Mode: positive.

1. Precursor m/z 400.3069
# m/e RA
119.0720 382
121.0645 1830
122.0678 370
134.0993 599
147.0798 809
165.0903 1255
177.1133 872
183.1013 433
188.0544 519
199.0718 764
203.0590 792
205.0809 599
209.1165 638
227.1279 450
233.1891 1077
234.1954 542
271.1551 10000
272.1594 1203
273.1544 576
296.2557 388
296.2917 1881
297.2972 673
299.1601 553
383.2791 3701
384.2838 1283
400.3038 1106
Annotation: Tentatively Triton X-45(n=4), CC(C)(C)CC(C)(C)c1ccc(OCCOCCOCCOCCO)cc1 (C22H38O5, [M+NH4]+). Likely class: Benzene and substituted derivatives. Confidence 0.64. Retention 5.7 min.
Candidates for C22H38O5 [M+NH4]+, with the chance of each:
- Triton X-45(n=4), CC(C)(C)CC(C)(C)c1ccc(OCCOCCOCCOCCO)cc1 (0.64)
- CCCCCC(C)(C)c1ccc(OCCOCCOCCOCCO)cc1 (0.03)
- other (0.33)
Peaks:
- 121.0645 = C8H9O+
- 147.0798 = C10H11O+
- 165.0903 = C10H13O2+
- 183.1013 = C10H15O3+
- 188.0544 = C7H10NO5+
- 209.1165 = C12H17O3+
- 227.1279 = C12H19O4+
- 271.1551 = C14H23O5+
- 383.2791 = C22H39O5+ loss of NH3
- 400.3038 = precursor

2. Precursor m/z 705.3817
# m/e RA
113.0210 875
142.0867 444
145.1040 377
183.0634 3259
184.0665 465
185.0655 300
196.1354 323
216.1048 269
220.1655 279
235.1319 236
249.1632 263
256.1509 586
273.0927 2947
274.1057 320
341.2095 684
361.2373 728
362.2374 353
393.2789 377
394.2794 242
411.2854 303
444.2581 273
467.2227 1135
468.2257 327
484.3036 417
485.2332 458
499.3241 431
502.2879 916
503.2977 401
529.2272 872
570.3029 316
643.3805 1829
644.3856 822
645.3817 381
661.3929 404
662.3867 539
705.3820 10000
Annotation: Tentative composition C36H58NaO12+. Confidence 0.51. Retention 5.7 min.
Peaks:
- 113.0210 = C3H6NaO3+
- 183.0634 = C7H12NaO4+
- 249.1632 = C19H21+
- 361.2373 = C22H33O4+
- 393.2789 = C27H37O2+
- 411.2854 = C25H40NaO3+
- 467.2227 = C22H36NaO9+
- 485.2332 = C22H38NaO10+
- 502.2879 = C27H43NaO7+•
- 643.3805 = C35H56NaO9+ loss of CH2O3
- 661.3929 = C35H58NaO10+ loss of CO2
- 705.3820 = precursor

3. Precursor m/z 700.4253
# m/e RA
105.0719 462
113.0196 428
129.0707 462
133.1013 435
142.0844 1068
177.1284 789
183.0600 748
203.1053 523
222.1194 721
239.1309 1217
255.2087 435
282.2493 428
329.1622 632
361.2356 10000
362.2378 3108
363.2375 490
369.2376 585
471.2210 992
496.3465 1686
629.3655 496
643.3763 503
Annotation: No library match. No confident formula. Retention 5.8 min.

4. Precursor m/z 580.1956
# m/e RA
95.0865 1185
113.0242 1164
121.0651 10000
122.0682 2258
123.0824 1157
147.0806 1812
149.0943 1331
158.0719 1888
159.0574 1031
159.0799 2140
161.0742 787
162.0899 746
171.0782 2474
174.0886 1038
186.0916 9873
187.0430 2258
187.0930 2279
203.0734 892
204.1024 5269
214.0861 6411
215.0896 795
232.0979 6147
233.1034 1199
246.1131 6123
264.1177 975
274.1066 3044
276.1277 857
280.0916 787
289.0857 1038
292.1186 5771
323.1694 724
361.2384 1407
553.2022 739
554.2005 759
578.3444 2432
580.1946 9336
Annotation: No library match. No confident formula. Small ions: 121.0651 C8H9O+, 113.0242 C5H5O3+, 95.0865 C7H11+. Retention 5.8 min.

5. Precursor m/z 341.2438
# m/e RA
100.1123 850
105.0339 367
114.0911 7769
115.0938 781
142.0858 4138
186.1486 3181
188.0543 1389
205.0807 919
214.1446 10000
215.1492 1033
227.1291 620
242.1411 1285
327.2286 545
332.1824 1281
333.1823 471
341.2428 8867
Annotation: Tentative composition C18H33N2O4+. Confidence 0.64. Retention 5.8 min.
Peaks:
- 100.1123 = C6H14N+
- 114.0911 = C6H12NO+
- 142.0858 = C7H12NO2+
- 186.1486 = C10H20NO2+
- 214.1446 = C11H20NO3+
- 227.1291 = C12H19O4+
- 327.2286 = C17H31N2O4+ loss of CH2
- 341.2428 = precursor

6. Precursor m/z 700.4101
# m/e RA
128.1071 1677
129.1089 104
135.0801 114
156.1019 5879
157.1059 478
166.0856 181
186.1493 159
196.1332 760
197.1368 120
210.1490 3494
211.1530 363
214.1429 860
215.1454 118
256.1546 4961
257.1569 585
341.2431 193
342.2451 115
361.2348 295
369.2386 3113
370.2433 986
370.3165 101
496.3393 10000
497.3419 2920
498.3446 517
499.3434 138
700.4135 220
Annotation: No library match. No confident formula. Retention 5.9 min.

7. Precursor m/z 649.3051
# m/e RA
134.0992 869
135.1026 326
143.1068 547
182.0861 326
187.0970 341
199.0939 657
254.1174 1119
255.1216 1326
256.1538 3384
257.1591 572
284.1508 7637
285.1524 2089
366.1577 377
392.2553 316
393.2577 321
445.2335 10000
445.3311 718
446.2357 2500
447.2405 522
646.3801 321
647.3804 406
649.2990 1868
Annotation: Ion C35H45N4O6S+, likely [M+H]+ of C35H44N4O6S; structure open. Likely class: Carboxylic acids and derivatives. Confidence 0.85. Retention 5.9 min.
Peaks:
- 134.0992 = C6H16NS+
- 143.1068 = C8H15O2+
- 256.1538 = C13H22NO4+
- 445.3311 = C29H41N4+
- 649.2990 = precursor

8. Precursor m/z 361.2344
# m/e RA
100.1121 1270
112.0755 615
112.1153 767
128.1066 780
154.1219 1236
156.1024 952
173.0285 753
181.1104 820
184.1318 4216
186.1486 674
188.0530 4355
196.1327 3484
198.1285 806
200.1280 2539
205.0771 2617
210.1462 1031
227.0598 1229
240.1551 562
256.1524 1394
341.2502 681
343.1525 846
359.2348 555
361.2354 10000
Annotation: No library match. No confident formula. Small ions: 156.1024 C8H14NO2+, 100.1121 C6H14N+. Retention 6.0 min.

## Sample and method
Organism: Cyanobacteria
Instrument: maXis
Study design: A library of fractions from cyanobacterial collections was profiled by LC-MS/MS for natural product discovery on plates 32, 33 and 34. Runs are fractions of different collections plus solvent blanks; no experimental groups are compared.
Project: Cyanobacteria Plate 32 33 34
